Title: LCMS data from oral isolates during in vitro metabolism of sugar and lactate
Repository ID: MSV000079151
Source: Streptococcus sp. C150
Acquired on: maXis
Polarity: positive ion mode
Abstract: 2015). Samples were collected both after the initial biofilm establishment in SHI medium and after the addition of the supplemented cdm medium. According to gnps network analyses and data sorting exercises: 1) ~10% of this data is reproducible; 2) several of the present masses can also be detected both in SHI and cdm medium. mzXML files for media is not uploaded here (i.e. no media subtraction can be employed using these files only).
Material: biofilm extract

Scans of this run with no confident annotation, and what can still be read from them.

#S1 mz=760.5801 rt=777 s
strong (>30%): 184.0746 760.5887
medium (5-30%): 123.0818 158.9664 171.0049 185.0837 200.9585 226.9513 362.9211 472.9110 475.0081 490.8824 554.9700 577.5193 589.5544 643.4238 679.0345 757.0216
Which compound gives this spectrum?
Probably PC 34:1, C42H82NO8P, as [M+H]+. This scan alone may not settle the call. (p = 0.85).
Annotated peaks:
760.5887: C42H83NO8P+ (precursor)
589.5544: C39H73O3+
577.5193: C37H69O4+
171.0049: C3H8O6P+
123.0818: C8H11O+

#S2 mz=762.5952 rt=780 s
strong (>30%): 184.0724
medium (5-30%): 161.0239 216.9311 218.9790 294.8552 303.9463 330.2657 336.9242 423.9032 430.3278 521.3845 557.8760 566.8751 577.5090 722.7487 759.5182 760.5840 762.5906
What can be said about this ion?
Tentative composition C42H85NO8P+. This scan alone may not settle the call. (p = 0.59).
Annotated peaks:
762.5906: C42H85NO8P+ (precursor)
330.2657: C18H36NO4+
184.0724: C5H15NO4P+
161.0239: C9H5O3+

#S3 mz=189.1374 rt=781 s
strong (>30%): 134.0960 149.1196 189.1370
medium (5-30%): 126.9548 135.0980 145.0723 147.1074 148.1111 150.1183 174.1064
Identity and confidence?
Ion formula C12H17N2+; adduct and structure open. This scan alone may not settle the call. (p = 0.96).
Annotated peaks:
189.1370: C12H17N2+ (precursor)
148.1111: C10H14N+ (loss of C2H3N)
134.0960: C9H12N+ (loss of C3H5N)

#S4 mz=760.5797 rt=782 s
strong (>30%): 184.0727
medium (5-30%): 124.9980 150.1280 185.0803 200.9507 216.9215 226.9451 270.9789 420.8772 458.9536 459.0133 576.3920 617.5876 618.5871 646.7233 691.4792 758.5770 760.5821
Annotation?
Ion C42H83NO8P+, likely [M+H]+ of C42H82NO8P; structure open. Likely class: Glycerophospholipids. This scan alone may not settle the call. (p = 0.79).
Annotated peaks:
760.5821: C42H83NO8P+ (precursor)
617.5876: C41H77O3+
185.0803: C9H13O4+
184.0727: C5H15NO4P+
150.1280: C10H16N+
124.9980: C2H6O4P+

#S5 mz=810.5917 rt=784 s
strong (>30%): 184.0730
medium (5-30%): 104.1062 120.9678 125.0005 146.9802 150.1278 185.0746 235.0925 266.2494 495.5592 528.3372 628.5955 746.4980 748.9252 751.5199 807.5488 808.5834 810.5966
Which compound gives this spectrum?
Small ions: 104.1062 C5H14NO+.

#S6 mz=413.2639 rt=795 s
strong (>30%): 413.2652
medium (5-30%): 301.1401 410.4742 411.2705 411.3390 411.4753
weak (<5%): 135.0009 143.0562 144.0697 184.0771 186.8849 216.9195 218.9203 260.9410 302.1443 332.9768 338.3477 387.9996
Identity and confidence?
Tentative composition C24H38NaO4+. This scan alone may not settle the call.

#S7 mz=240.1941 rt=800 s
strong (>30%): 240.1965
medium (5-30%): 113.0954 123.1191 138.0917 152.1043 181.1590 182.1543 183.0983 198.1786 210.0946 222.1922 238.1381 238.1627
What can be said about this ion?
Tentative composition C14H26NO2+. This scan alone may not settle the call.

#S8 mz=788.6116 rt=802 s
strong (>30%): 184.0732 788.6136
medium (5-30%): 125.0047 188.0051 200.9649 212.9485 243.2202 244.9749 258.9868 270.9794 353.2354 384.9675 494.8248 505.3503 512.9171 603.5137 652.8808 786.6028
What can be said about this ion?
Tentative composition C44H87NO8P+. This scan alone may not settle the call. (p = 0.76)
